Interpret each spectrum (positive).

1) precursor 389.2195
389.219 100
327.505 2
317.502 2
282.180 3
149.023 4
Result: Best ion formula, uncertain: C23H30N2NaO2+. This scan alone may not settle the call. Eluted at 5.4 min.

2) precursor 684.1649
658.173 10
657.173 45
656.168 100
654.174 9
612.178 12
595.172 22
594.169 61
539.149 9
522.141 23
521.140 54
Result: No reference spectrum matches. Ranked ion formulas (unconfirmed): C22H38NO21S+, score 0.23. Eluted at 5.7 min.

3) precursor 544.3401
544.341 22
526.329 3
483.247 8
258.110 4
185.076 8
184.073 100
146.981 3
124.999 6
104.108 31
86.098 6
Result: Likely the lipid LPC 20:4 (C28H50NO7P, [M+H]+). Estimated probability 0.88. Eluted at 6.2 min.
Peaks: 104.108 = C5H14NO+; 184.073 = C5H15NO4P+; 544.341 = C28H51NO7P+ precursor

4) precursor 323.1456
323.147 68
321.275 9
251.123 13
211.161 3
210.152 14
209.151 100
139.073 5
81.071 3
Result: Best ion formula, uncertain: C15H24NaO6+. This scan alone may not settle the call. Estimated probability 0.85. Eluted at 5.4 min.
Peaks: 139.073 = C6H12NaO2+; 209.151 = C11H22NaO2+; 323.147 = C15H24NaO6+ precursor

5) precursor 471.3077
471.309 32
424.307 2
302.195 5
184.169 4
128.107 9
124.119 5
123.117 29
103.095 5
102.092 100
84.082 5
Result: C24H43N2O7+; most likely C24H42N2O7 as [M+H]+. No structure assigned. Estimated probability 0.80. Eluted at 4.7 min.
Peaks: 84.082 = C5H10N+; 102.092 = C5H12NO+; 123.117 = C9H15+; 128.107 = C7H14NO+; 302.195 = C15H28NO5+; 471.309 = C24H43N2O7+ precursor

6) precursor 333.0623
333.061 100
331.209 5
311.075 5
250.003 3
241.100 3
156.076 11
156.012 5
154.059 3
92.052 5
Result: C12H14N4NaO4S+; most likely C12H14N4O4S as [M+Na]+. No structure assigned. Estimated probability 0.74. Eluted at 3.8 min.
Peaks: 92.052 = C3H10NS+; 154.059 = C4H9N3NaO2+; 156.012 = C6H6NO2S+; 156.076 = C6H10N3O2+; 333.061 = C12H14N4NaO4S+ precursor

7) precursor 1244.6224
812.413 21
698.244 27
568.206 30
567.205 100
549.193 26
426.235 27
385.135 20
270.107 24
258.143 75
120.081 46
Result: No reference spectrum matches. No confident formula. By mass alone: 120.081 C8H10N+. Often a marker: 120.081 (phenylalanine immonium); isomers are possible. Eluted at 5.0 min.

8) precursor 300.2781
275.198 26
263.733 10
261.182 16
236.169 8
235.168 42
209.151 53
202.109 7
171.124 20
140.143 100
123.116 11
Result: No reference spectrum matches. No confident formula. Eluted at 4.0 min.

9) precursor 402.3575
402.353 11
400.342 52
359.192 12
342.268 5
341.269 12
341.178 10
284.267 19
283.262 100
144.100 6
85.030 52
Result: Composition C23H48NO4+; not identified further. This scan alone may not settle the call. Eluted at 6.8 min.

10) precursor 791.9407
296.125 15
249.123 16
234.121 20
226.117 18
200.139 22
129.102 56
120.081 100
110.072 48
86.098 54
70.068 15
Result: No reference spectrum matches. No confident formula. By mass alone: 120.081 C8H10N+. Often a marker: 120.081 (phenylalanine immonium); isomers are possible. Eluted at 4.8 min.

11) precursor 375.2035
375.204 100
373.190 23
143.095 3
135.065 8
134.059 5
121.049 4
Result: Best ion formula, uncertain: C22H28N2NaO2+. This ion alone may not settle the call. Eluted at 4.7 min.

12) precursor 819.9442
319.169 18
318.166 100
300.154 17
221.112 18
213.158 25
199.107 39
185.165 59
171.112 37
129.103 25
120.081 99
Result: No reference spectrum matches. No confident formula. By mass alone: 129.103 C6H13N2O+, 120.081 C8H10N+. Often a marker: 120.081 (phenylalanine immonium); isomers are possible. Eluted at 4.0 min.

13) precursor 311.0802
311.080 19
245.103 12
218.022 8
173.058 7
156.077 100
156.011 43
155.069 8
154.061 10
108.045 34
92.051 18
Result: [M+H]+ of C12H14N4O4S, probably Sulfadimethoxine, COc1cc(NS(=O)(=O)c2ccc(N)cc2)nc(OC)n1. Likely class: Benzene and substituted derivatives. Estimated probability 0.79. Eluted at 3.8 min.
Ranked candidates for C12H14N4O4S [M+H]+: Sulfadimethoxine, COc1cc(NS(=O)(=O)c2ccc(N)cc2)nc(OC)n1, p=79%; sulphamoprine, COc1cc(OC)nc(NS(=O)(=O)c2ccc(N)cc2)n1, p=9%; Sulfadoxine, COc1ncnc(NS(=O)(=O)c2ccc(N)cc2)c1OC, p=5%; not listed, p=7%
Peaks: 108.045 = C6H6NO+; 154.061 = C6H8N3O2+ (*Nc1cc(OC)nc(OC)n1); 156.011 = C6H6NO2S+ (*S(=O)(=O)c1ccc(N)cc1); 156.077 = C6H10N3O2+ (*Nc1cc(OC)nc(OC)n1); 218.022 = C6H8N3O4S+ (*S(=O)(=O)Nc1cc(OC)nc(OC)n1); 245.103 = C12H13N4O2+ loss of H2O2S; 311.080 = C12H15N4O4S+ precursor

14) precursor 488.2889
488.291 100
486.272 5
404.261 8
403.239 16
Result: Best ion formula, uncertain: C28H39N3NaO3+. This scan alone may not settle the call. Estimated probability 0.70. Eluted at 5.2 min.
Peaks: 404.261 = C27H34NO2+ loss of CH5N2NaO; 488.291 = C28H39N3NaO3+ precursor

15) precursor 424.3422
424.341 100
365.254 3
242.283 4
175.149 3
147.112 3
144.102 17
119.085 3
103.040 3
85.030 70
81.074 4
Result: Composition C25H46NO4+; not identified further. This scan alone may not settle the call. Eluted at 6.6 min.

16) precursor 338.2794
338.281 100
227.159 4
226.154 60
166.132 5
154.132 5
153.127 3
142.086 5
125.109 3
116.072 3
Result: Best ion formula, uncertain: C19H36N3O2+. Estimated probability 0.58. Eluted at 4.9 min.
Peaks: 142.086 = C7H12NO2+; 153.127 = C10H17O+; 226.154 = C11H20N3O2+; 338.281 = C19H36N3O2+ precursor

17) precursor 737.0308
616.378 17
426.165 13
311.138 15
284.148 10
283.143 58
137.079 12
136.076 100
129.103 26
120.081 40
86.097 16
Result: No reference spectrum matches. No confident formula. By mass alone: 129.103 C6H13N2O+, 120.081 C8H10N+, 86.097 C5H12N+. Often a marker: 120.081 (phenylalanine immonium), 86.097 (leucine or isoleucine immonium); isomers are possible. Eluted at 3.8 min.

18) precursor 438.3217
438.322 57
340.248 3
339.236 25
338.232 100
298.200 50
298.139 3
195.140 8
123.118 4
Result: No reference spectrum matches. Ranked ion formulas (unconfirmed): C25H44NO5+, score 0.78. Under C25H44NO5+: peaks explained: 338.232 C19H32NO4+, 298.200 C16H28NO4+. Eluted at 4.5 min.

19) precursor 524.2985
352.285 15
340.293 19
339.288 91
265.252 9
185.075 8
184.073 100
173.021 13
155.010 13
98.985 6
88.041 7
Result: A weak lead: LPS 18:1, C24H46NO9P, [M+H]+. Estimated probability 0.64. Eluted at 6.5 min.
Peaks: 155.010 = C3H8O5P+; 173.021 = C3H10O6P+; 184.073 = C5H15NO4P+; 265.252 = C18H33O+; 339.288 = C21H39O3+; 352.285 = C21H38NO3+

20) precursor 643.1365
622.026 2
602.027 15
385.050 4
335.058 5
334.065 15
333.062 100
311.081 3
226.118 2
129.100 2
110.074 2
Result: Best ion formula, uncertain: C24H28N8NaO8S2+. Estimated probability 0.79. Eluted at 3.9 min.

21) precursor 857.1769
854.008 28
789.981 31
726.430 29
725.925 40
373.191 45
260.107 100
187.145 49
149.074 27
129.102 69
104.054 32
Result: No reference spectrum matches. No confident formula. Eluted at 3.9 min.

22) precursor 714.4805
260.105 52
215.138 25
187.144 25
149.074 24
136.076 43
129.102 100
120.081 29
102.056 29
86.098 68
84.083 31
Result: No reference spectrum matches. No confident formula. By mass alone: 120.081 C8H10N+, 102.056 C4H8NO2+. Often a marker: 120.081 (phenylalanine immonium); isomers are possible. Eluted at 3.9 min.

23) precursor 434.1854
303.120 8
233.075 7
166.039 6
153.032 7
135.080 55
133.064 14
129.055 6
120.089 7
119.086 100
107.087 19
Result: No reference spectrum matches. No confident formula. By mass alone: 129.055 C6H9O3+, 119.086 C9H11+, 107.087 C8H11+. Eluted at 5.7 min.

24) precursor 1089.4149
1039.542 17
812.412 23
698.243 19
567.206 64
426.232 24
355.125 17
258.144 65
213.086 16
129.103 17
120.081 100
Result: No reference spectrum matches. No confident formula. By mass alone: 129.103 C6H13N2O+, 120.081 C8H10N+. Often a marker: 120.081 (phenylalanine immonium); isomers are possible. Eluted at 5.0 min.

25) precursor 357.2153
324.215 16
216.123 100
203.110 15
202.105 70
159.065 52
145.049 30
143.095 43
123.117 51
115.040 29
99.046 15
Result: Reads as magnesium adduct ion (MgC17H34N2O2Cl+). Estimated probability 0.51. Eluted at 3.4 min.

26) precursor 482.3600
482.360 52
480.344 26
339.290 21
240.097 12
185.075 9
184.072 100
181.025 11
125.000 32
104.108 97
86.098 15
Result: Likely the lipid LPC O-16:0 (C24H52NO6P, [M+H]+). Estimated probability 0.75. Eluted at 6.6 min.
Peaks: 104.108 = C5H14NO+; 125.000 = C2H6O4P+; 181.025 = C5H10O5P+; 339.290 = C21H39O3+; 482.360 = C24H53NO6P+ precursor

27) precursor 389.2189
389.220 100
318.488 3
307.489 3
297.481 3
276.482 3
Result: Best ion formula, uncertain: C23H30N2NaO2+. This scan alone may not settle the call. Eluted at 5.4 min.

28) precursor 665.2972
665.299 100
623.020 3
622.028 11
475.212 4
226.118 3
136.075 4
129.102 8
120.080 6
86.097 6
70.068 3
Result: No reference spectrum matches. No confident formula. By mass alone: 120.080 C8H10N+, 86.097 C5H12N+. Often a marker: 120.080 (phenylalanine immonium), 86.097 (leucine or isoleucine immonium); isomers are possible. Eluted at 3.9 min.

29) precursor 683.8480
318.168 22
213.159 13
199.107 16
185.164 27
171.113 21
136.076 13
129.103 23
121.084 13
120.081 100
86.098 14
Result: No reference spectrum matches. No confident formula. By mass alone: 136.076 C8H10NO+, 129.103 C6H13N2O+, 120.081 C8H10N+, 86.098 C5H12N+. Often a marker: 120.081 (phenylalanine immonium); isomers are possible. Eluted at 4.1 min.

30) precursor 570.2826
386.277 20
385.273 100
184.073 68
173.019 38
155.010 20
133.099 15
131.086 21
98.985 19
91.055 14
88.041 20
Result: Best ion formula, uncertain: C28H45NO9P+. This scan alone may not settle the call. Eluted at 6.1 min.

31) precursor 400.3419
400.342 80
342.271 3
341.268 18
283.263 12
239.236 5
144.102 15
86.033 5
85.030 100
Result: Composition C23H46NO4+; not identified further. This scan alone may not settle the call. Eluted at 6.8 min.

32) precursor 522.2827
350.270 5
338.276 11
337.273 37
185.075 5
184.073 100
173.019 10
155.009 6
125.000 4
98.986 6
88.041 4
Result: A weak lead: LPS 18:2, C24H44NO9P, [M+H]+. Estimated probability 0.65. Eluted at 6.1 min.
Peaks: 125.000 = C2H6O4P+; 184.073 = C5H15NO4P+; 337.273 = C21H37O3+; 350.270 = C21H36NO3+

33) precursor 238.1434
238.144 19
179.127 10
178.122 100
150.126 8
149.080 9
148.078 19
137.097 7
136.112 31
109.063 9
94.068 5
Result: C13H20NO3+; most likely C13H19NO3 as [M+H]+. No structure assigned. Estimated probability 0.86. Eluted at 4.9 min.
Peaks: 136.112 = C9H14N+; 137.097 = C9H13O+; 178.122 = C11H16NO+ loss of C2H4O2; 238.144 = C13H20NO3+ precursor

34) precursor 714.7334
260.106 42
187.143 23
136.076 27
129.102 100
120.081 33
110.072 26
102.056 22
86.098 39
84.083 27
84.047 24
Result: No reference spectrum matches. No confident formula. By mass alone: 136.076 C8H10NO+, 120.081 C8H10N+. Often a marker: 136.076 (tyrosine immonium), 120.081 (phenylalanine immonium); isomers are possible. Eluted at 4.0 min.

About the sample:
Organism or sample type: Mus musculus
MS platform: impact
Preparation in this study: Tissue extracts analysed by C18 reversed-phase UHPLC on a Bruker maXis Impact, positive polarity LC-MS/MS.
Run details: treatment: Candida colonization; material: vagina; method: C18 RP-UHPLC positive maXis Impact
Accession: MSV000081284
